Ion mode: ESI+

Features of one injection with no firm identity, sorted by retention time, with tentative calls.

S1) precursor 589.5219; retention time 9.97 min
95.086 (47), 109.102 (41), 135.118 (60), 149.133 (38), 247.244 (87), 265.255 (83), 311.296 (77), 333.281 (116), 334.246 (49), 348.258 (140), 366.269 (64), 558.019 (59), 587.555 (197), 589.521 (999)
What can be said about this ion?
By mass alone: 149.133 C11H17+, 109.102 C8H13+, 95.086 C7H11+.

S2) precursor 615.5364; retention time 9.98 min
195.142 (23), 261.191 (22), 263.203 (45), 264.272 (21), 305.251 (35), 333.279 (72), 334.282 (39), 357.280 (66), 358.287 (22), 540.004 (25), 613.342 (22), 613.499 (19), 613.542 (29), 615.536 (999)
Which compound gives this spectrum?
Tentative composition C40H71O4+.

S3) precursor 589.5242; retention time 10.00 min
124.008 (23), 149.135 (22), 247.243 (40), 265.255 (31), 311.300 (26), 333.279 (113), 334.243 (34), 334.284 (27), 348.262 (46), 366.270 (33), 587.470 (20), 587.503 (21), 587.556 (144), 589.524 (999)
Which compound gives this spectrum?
Unassigned.
